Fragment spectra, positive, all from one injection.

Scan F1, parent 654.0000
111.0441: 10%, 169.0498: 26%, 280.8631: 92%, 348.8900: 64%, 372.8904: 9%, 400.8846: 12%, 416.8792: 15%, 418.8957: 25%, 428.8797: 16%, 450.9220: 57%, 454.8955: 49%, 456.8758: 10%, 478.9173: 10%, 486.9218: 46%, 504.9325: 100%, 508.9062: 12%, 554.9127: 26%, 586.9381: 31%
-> Likely inorganic or metal-containing ion. Confidence 0.80. Eluted at 527 s.

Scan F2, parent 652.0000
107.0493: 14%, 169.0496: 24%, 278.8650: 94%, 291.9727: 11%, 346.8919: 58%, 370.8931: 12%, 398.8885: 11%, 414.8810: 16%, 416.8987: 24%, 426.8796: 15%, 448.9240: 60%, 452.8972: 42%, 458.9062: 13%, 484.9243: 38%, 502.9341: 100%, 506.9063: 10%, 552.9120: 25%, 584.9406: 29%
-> Likely inorganic or metal-containing ion. Confidence 0.80. Eluted at 529 s.

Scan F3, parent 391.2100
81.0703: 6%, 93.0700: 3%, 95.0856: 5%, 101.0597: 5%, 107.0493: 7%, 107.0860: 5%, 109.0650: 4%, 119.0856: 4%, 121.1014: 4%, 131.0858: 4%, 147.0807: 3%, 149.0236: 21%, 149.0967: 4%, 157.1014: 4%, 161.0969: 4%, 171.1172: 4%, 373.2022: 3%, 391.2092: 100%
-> Best ion formula, uncertain: C20H32NaO6+. This scan alone may not settle the call. Confidence 0.77. Eluted at 529 s.
Assigned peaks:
  m/z 81.0703 C6H9+
  m/z 93.0700 C7H9+
  m/z 95.0856 C7H11+
  m/z 101.0597 C5H9O2+
  m/z 107.0493 C7H7O+
  m/z 107.0860 C8H11+
  m/z 109.0650 C7H9O+
  m/z 119.0856 C9H11+
  m/z 121.1014 C9H13+
  m/z 131.0858 C10H11+
  m/z 147.0807 C10H11O+
  m/z 149.0236 C8H5O3+
  m/z 149.0967 C10H13O+
  m/z 157.1014 C12H13+
  m/z 161.0969 C11H13O+
  m/z 171.1172 C13H15+
  m/z 391.2092 C20H32NaO6+ (precursor)

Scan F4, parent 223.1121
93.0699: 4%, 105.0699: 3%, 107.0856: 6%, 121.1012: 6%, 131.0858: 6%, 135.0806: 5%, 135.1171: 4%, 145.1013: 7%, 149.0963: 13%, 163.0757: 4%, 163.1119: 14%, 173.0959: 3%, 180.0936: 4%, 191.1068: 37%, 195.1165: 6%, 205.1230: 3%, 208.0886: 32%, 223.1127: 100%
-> The ion is C16H15O+. Eluted at 530 s.

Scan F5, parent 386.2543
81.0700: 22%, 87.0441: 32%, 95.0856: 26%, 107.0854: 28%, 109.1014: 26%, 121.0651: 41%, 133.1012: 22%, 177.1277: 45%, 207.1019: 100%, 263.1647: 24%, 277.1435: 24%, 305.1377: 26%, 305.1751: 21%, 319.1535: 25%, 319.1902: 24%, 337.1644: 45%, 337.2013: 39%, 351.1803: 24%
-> C20H36NO6+; most likely C20H32O6 as [M+NH4]+. No structure assigned. This scan alone may not settle the call. Confidence 0.89. Eluted at 530 s.
Assigned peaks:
  m/z 81.0700 C6H9+
  m/z 87.0441 C4H7O2+
  m/z 95.0856 C7H11+
  m/z 107.0854 C8H11+
  m/z 109.1014 C8H13+
  m/z 121.0651 C8H9O+
  m/z 133.1012 C10H13+
  m/z 177.1277 C12H17O+
  m/z 207.1019 C12H15O3+ (C8H21NO3 lost)
  m/z 305.1751 C18H25O4+ (C2H11NO2 lost)
  m/z 319.1902 C19H27O4+ (CH9NO2 lost)
  m/z 337.2013 C19H29O5+ (CH7NO lost)

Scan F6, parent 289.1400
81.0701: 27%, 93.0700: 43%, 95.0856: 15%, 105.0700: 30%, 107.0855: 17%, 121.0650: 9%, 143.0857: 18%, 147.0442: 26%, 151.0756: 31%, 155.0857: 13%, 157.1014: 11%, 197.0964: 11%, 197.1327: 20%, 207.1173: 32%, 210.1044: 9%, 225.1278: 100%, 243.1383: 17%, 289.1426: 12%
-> Fragments with one fitting formula: 151.0756 C9H11O2+, 121.0650 C8H9O+, 107.0855 C8H11+, 105.0700 C8H9+, 95.0856 C7H11+, 93.0700 C7H9+, 81.0701 C6H9+. Eluted at 531 s.

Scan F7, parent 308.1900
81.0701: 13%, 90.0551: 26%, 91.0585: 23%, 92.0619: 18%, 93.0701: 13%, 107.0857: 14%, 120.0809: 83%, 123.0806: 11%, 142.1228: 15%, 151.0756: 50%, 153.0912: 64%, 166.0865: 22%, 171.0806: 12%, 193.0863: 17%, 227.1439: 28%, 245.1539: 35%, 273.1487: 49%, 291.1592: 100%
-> Fragments with one fitting formula: 142.1228 C8H16NO+, 120.0809 C8H10N+, 107.0857 C8H11+, 93.0701 C7H9+, 90.0551 C3H8NO2+, 81.0701 C6H9+. Eluted at 533 s.

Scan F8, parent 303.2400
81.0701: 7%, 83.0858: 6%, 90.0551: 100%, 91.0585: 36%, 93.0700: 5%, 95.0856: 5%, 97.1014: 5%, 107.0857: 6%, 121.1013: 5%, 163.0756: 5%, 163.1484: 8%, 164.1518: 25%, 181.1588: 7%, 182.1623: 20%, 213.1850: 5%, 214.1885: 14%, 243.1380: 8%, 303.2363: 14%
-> Fragments with one fitting formula: 163.1484 C12H19+, 107.0857 C8H11+, 95.0856 C7H11+, 93.0700 C7H9+, 90.0551 C3H8NO2+, 83.0858 C6H11+, 81.0701 C6H9+. Eluted at 533 s.

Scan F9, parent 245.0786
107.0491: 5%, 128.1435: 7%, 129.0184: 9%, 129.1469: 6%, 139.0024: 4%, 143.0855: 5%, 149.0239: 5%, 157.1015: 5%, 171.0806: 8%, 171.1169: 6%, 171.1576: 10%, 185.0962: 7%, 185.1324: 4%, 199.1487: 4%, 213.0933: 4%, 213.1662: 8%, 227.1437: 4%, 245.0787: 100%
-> C12H14NaO4+; most likely C12H14O4 as [M+Na]+. No structure assigned. Confidence 0.82. Eluted at 534 s.
Assigned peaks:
  m/z 107.0491 C7H7O+ (C5H7NaO3 lost)
  m/z 129.0184 C5H5O4+ (C7H9Na lost)
  m/z 143.0855 C11H11+ (CH3NaO4 lost)
  m/z 149.0239 C8H5O3+ (C4H9NaO lost)
  m/z 171.0806 C12H11O+ (H3NaO3 lost)
  m/z 245.0787 C12H14NaO4+ (precursor)

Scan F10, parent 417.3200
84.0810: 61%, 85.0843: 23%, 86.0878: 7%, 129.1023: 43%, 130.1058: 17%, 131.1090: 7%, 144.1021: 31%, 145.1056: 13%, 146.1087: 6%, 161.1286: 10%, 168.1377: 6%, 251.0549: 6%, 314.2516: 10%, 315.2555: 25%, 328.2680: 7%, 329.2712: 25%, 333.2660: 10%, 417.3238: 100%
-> Fragments with one fitting formula: 161.1286 C7H17N2O2+, 144.1021 C7H14NO2+, 129.1023 C6H13N2O+, 84.0810 C5H10N+. Eluted at 537 s.

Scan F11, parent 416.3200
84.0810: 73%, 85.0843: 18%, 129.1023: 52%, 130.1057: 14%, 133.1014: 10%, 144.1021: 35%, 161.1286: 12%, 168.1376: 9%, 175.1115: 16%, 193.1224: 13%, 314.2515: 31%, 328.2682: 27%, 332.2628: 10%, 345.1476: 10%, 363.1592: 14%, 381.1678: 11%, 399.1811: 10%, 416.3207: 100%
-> Best ion formula, uncertain: C23H46NO3S+. Confidence 0.53. Eluted at 537 s.
Assigned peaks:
  m/z 84.0810 C5H10N+
  m/z 133.1014 C10H13+
  m/z 144.1021 C7H14NO2+
  m/z 168.1376 C10H18NO+
  m/z 175.1115 C12H15O+
  m/z 193.1224 C12H17O2+
  m/z 314.2515 C18H36NOS+ (C5H10O2 lost)
  m/z 328.2682 C19H38NOS+ (C4H8O2 lost)
  m/z 332.2628 C18H38NO2S+ (C5H8O lost)
  m/z 416.3207 C23H46NO3S+ (precursor)

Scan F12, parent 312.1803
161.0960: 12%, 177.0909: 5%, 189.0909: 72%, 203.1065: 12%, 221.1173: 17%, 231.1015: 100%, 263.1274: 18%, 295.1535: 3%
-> Best ion formula, uncertain: C16H26NO5+. Confidence 0.69. Eluted at 538 s.
Assigned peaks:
  m/z 161.0960 C11H13O+ (C5H13NO4 lost)
  m/z 177.0909 C11H13O2+ (C5H13NO3 lost)
  m/z 203.1065 C13H15O2+ (C3H11NO3 lost)
  m/z 221.1173 C13H17O3+ (C3H9NO2 lost)
  m/z 231.1015 C14H15O3+ (C2H11NO2 lost)
  m/z 263.1274 C15H19O4+ (CH7NO lost)

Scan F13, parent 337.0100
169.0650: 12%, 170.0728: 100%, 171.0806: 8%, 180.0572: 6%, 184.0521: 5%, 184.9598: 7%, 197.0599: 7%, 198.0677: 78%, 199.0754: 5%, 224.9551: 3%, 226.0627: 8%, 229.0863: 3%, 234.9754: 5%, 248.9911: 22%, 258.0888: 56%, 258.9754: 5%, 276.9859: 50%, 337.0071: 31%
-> Best ion formula, uncertain: C15H14BrO4+. Confidence 0.77. Eluted at 541 s.
Assigned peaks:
  m/z 169.0650 C12H9O+ (C3H5BrO3 lost)
  m/z 170.0728 C12H10O+•
  m/z 171.0806 C12H11O+ (C3H3BrO3 lost)
  m/z 184.9598 C7H6BrO+ (C8H8O3 lost)
  m/z 197.0599 C13H9O2+ (C2H5BrO2 lost)
  m/z 198.0677 C13H10O2+•
  m/z 199.0754 C13H11O2+ (C2H3BrO2 lost)
  m/z 234.9754 C11H8BrO+ (C4H6O3 lost)
  m/z 248.9911 C12H10BrO+ (C3H4O3 lost)
  m/z 258.0888 C15H14O4+•
  m/z 258.9754 C13H8BrO+ (C2H6O3 lost)
  m/z 276.9859 C13H10BrO2+ (C2H4O2 lost)
  m/z 337.0071 C15H14BrO4+ (precursor)

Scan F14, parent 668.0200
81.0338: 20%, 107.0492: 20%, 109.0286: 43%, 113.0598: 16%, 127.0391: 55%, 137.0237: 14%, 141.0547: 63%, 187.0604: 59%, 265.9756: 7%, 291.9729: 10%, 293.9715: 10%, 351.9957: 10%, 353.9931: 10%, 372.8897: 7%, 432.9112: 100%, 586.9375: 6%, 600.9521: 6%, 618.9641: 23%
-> Fragments with one fitting formula: 141.0547 C7H9O3+, 127.0391 C6H7O3+, 113.0598 C6H9O2+, 109.0286 C6H5O2+, 107.0492 C7H7O+, 81.0338 C5H5O+. Eluted at 542 s.

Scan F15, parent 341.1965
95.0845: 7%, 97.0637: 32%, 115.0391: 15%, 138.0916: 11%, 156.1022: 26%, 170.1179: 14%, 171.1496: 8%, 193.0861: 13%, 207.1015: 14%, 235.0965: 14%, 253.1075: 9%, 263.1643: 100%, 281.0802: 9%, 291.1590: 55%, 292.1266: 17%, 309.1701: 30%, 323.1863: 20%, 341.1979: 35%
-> C18H29O6+; most likely C18H28O6 as [M+H]+. No structure assigned. Confidence 0.84. Eluted at 543 s.
Assigned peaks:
  m/z 115.0391 C5H7O3+
  m/z 193.0861 C11H13O3+ (C7H16O3 lost)
  m/z 207.1015 C12H15O3+ (C6H14O3 lost)
  m/z 253.1075 C13H17O5+ (C5H12O lost)
  m/z 263.1643 C16H23O3+ (C2H6O3 lost)
  m/z 291.1590 C17H23O4+ (CH6O2 lost)
  m/z 309.1701 C17H25O5+ (CH4O lost)
  m/z 323.1863 C18H27O5+ (H2O lost)
  m/z 341.1979 C18H29O6+ (precursor)

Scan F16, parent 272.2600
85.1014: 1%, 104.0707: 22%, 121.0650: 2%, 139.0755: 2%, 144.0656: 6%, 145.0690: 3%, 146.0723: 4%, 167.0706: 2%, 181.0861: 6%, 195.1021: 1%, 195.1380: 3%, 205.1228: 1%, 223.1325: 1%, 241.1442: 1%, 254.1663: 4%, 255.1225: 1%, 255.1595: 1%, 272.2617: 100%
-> Fragments with one fitting formula: 104.0707 C4H10NO2+, 85.1014 C6H13+. Eluted at 544 s.

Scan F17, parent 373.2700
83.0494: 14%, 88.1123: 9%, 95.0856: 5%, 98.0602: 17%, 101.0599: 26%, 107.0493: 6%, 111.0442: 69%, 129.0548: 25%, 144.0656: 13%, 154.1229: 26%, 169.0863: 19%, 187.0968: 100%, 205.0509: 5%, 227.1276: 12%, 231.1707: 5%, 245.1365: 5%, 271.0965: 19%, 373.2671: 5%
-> Ranked ion formulas (unconfirmed): C19H37N2O5+ (88% of fragment height). If right, neutral C19H36N2O5, [M+H]+. Assuming C19H37N2O5+: main product ions: 231.1707 C11H23N2O3+, 227.1276 C12H19O4+, 187.0968 C9H15O4+, 169.0863 C9H13O3+, 154.1229 C9H16NO+, 144.0656 C6H10NO3+, 129.0548 C6H9O3+, 111.0442 C6H7O2+, 107.0493 C7H7O+, 101.0599 C5H9O2+, 98.0602 C5H8NO+, 95.0856 C7H11+, 88.1123 C5H14N+, 83.0494 C5H7O+. Eluted at 545 s.

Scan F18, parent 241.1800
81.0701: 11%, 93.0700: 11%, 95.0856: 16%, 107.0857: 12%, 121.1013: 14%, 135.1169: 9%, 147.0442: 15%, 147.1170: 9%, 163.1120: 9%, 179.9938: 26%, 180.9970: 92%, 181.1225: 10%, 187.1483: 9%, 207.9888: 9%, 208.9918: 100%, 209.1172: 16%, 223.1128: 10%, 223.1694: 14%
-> The ion is C14H25O3+. Much of the strong signal is not assigned to this ion. Eluted at 545 s.

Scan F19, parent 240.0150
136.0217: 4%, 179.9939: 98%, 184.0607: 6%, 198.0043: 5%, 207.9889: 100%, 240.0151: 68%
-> Likely methyl 2-(1,3-benzothiazol-2-ylsulfanyl)acetate, COC(=O)CSc1nc2ccccc2s1 (C10H9NO2S2, [M+H]+). Class: Benzothiazoles. Confidence 0.80. Eluted at 547 s.
Assigned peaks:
  m/z 136.0217 C7H6NS+ (piece *c1nc2ccccc2s1)
  m/z 179.9939 C8H6NS2+ (piece *CSc1nc2ccccc2s1)
  m/z 198.0043 C8H8NOS2+ (C2H2O lost)
  m/z 207.9889 C9H6NOS2+ (CH4O lost)
  m/z 240.0151 C10H10NO2S2+ (precursor)
Chance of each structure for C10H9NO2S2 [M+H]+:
  methyl 2-(1,3-benzothiazol-2-ylsulfanyl)acetate, COC(=O)CSc1nc2ccccc2s1 (0.80)
  not listed (0.20)

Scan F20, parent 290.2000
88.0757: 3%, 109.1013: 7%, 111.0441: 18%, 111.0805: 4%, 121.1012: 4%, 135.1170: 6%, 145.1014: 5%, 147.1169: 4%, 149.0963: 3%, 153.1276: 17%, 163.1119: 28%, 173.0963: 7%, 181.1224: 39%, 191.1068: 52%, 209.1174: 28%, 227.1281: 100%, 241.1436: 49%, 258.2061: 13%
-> Fragments with one fitting formula: 153.1276 C10H17O+, 109.1013 C8H13+. Eluted at 548 s.

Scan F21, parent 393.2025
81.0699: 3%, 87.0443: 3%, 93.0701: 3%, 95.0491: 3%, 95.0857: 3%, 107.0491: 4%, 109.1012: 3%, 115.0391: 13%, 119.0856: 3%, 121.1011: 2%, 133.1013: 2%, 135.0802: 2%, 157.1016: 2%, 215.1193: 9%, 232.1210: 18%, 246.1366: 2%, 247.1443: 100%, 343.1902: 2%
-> Ranked ion formulas (unconfirmed): C20H29N2O6+ (90% of fragment height). If right, neutral C20H28N2O6, [M+H]+. Assuming C20H29N2O6+: main product ions: 247.1443 C14H19N2O2+, 115.0391 C5H7O3+. Neutral losses: C6H10O4 to 247.1443. Eluted at 548 s.

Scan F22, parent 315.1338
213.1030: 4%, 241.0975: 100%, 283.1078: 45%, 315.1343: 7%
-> C17H19N2O4+; most likely C17H18N2O4 as [M+H]+. No structure assigned. Confidence 0.88. Eluted at 549 s.
Assigned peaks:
  m/z 213.1030 C13H13N2O+ (C4H6O3 lost)
  m/z 241.0975 C14H13N2O2+ (C3H6O2 lost)
  m/z 283.1078 C16H15N2O3+ (CH4O lost)
  m/z 315.1343 C17H19N2O4+ (precursor)

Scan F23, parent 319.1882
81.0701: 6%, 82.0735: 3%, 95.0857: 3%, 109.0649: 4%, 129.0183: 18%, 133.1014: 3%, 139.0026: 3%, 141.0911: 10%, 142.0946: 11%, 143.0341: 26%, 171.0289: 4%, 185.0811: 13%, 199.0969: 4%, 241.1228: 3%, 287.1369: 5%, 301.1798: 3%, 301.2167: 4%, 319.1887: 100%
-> Best ion formula, uncertain: C17H28NaO4+. Confidence 0.56. Eluted at 550 s.
Assigned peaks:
  m/z 81.0701 C6H9+
  m/z 95.0857 C7H11+
  m/z 109.0649 C7H9O+
  m/z 129.0183 C5H5O4+ (C12H23Na lost)
  m/z 133.1014 C10H13+ (C7H15NaO4 lost)
  m/z 141.0911 C8H13O2+ (C9H15NaO2 lost)
  m/z 143.0341 C6H7O4+ (C11H21Na lost)
  m/z 185.0811 C9H13O4+ (C8H15Na lost)
  m/z 199.0969 C10H15O4+ (C7H13Na lost)
  m/z 319.1887 C17H28NaO4+ (precursor)

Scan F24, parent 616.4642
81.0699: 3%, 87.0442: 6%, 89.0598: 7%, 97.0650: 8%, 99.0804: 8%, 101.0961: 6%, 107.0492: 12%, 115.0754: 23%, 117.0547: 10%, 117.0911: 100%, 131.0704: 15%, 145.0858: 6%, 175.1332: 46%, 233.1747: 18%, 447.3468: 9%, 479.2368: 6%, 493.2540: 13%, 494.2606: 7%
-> Likely PPG (10), CC(O)COC(C)COC(C)COC(C)COC(C)COC(C)COC(C)COC(C)COC(C)COC(C)CO or a close isomer (C30H62O11, [M+NH4]+). Class: Organooxygen compounds. Confidence 0.84. Eluted at 552 s.
Assigned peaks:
  m/z 87.0442 C4H7O2+
  m/z 89.0598 C4H9O2+
  m/z 97.0650 C6H9O+
  m/z 99.0804 C6H11O+
  m/z 101.0961 C6H13O+
  m/z 107.0492 C7H7O+
  m/z 115.0754 C6H11O2+
  m/z 117.0547 C5H9O3+
  m/z 117.0911 C6H13O2+
  m/z 131.0704 C6H11O3+
  m/z 145.0858 C7H13O3+
  m/z 175.1332 C9H19O3+
  m/z 233.1747 C12H25O4+
Chance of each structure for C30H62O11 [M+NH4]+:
  PPG (10), CC(O)COC(C)COC(C)COC(C)COC(C)COC(C)COC(C)COC(C)COC(C)COC(C)CO (0.45)
  CC(O)COC(C)COC(C)COC(C)COC(C)COCC(C)OCC(C)OCC(C)OCC(C)OCC(C)O (0.05)
  not listed (0.50)

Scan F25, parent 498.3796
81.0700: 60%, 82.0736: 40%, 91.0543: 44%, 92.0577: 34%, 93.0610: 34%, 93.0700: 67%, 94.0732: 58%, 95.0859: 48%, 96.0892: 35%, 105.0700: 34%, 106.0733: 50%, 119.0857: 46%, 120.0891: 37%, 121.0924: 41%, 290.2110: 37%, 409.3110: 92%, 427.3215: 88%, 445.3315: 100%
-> C28H52NO6+; most likely C28H48O6 as [M+NH4]+. No structure assigned. Confidence 0.87. Eluted at 553 s.
Assigned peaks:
  m/z 81.0700 C6H9+
  m/z 91.0543 C7H7+
  m/z 93.0700 C7H9+
  m/z 95.0859 C7H11+
  m/z 105.0700 C8H9+
  m/z 119.0857 C9H11+
  m/z 409.3110 C28H41O2+ (H11NO4 lost)
  m/z 427.3215 C28H43O3+ (H9NO3 lost)
  m/z 445.3315 C28H45O4+ (2 H2O + NH3 lost)

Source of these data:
Source given for the study: environmental samples
Acquired on: Q Exactive
Study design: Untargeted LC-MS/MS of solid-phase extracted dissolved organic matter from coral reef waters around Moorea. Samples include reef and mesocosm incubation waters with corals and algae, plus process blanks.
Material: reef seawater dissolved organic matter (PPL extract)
Extract: solid-phase extraction (PPL)
Setting: coral reef, Moorea
Data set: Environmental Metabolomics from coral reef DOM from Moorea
